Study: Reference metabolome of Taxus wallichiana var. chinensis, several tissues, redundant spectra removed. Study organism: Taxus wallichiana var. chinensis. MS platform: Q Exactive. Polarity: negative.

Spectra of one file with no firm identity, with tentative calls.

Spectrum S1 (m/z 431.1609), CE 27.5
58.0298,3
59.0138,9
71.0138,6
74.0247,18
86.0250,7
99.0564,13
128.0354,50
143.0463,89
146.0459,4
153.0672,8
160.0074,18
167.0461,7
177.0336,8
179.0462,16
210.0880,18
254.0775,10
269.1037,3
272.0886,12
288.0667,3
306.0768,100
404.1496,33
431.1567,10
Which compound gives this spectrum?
Candidate ion formulas, none certain: C17H27N4O7S- (100% of fragment height). Precursor loses HCN to 404.1496. By mass alone: 167.0461 C7H7N2O3-, 153.0672 C7H9N2O2-, 143.0463 C5H7N2O3-, 128.0354 C5H6NO3-, 99.0564 C4H7N2O-, 86.0250 C3H4NO2-, 74.0247 C2H4NO2-, 71.0138 C3H3O2-, 59.0138 C2H3O2-. Often a marker: 74.0247 (glycinate); isomers are possible.

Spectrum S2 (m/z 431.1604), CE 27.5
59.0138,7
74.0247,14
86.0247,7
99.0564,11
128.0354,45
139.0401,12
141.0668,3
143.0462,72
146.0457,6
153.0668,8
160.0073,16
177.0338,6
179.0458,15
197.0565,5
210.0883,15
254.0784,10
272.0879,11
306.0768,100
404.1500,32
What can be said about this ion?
Candidate ion formulas, none certain: C17H27N4O7S- (95% of fragment height). Precursor loses HCN to 404.1500. By mass alone: 153.0668 C7H9N2O2-, 143.0462 C5H7N2O3-, 139.0401 C7H7O3-, 128.0354 C5H6NO3-, 99.0564 C4H7N2O-, 86.0247 C3H4NO2-, 74.0247 C2H4NO2-, 59.0138 C2H3O2-.

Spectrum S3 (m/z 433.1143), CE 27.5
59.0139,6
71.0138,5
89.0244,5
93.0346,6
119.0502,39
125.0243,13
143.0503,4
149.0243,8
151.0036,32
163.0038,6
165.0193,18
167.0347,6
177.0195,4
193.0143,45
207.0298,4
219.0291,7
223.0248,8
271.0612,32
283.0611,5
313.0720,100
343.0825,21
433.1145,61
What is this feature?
[M-H]- of C21H22O10; probably 8-C-Glucosylnaringenin, O=C1CC(c2ccc(O)cc2)Oc2c1c(O)cc(O)c2C1OC(CO)C(O)C(O)C1O or a near isomer.
Annotated peaks: m/z 59.0139 C2H3O2- | m/z 71.0138 C3H3O2- | m/z 89.0244 C3H5O3- | m/z 93.0346 C6H5O- | m/z 119.0502 C8H7O- | m/z 125.0243 C6H5O3- | m/z 143.0503 C10H7O- | m/z 149.0243 C8H5O3- | m/z 165.0193 C8H5O4- | m/z 167.0347 C8H7O4- | m/z 177.0195 C9H5O4- | m/z 193.0143 C9H5O5- | m/z 207.0298 C10H7O5- | m/z 219.0291 C11H7O5- | m/z 223.0248 C10H7O6- | m/z 271.0612 C15H11O5- | m/z 283.0611 C16H11O5- | m/z 313.0720 C17H13O6- | m/z 343.0825 C18H15O7- (loss of C3H6O3) | m/z 433.1145 precursor
Structure candidates for C21H22O10 [M-H]-, most likely first: 17% Hemiphloin, O=C1CC(c2ccc(O)cc2)Oc2cc(O)c(C3OC(CO)C(O)C(O)C3O)c(O)c21 | 13% 8-C-Glucosylnaringenin, O=C1CC(c2ccc(O)cc2)Oc2c1c(O)cc(O)c2C1OC(CO)C(O)C(O)C1O | 70% not listed

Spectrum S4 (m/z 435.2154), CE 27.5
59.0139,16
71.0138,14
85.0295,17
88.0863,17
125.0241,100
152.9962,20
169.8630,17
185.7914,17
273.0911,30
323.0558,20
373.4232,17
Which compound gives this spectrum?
A weak lead: PA 17:1, C20H37O8P, [M-H]-.
Annotated peaks: m/z 59.0139 C2H3O2- | m/z 71.0138 C3H3O2- | m/z 85.0295 C4H5O2- | m/z 125.0241 C6H5O3- | m/z 152.9962 C3H6O5P-

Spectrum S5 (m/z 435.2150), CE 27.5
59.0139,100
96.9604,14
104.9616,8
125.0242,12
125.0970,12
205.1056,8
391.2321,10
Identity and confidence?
By mass alone: 125.0970 C8H13O-, 125.0242 C6H5O3-, 59.0139 C2H3O2-.

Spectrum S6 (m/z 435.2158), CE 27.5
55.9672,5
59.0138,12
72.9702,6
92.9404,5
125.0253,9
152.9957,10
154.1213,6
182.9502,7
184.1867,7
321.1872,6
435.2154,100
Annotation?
A weak lead: PA 17:1, C20H37O8P, [M-H]-.

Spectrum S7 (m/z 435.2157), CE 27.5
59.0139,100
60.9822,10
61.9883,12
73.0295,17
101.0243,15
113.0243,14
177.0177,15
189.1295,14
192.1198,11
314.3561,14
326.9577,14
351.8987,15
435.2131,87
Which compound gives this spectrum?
By mass alone: 113.0243 C5H5O3-, 101.0243 C4H5O3-, 73.0295 C3H5O2-, 59.0139 C2H3O2-.

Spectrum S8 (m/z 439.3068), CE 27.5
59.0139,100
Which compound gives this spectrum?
Likely formula C25H44O6 ([M-H]-, ion C25H43O6-).
Annotated peaks: m/z 59.0139 C2H3O2-
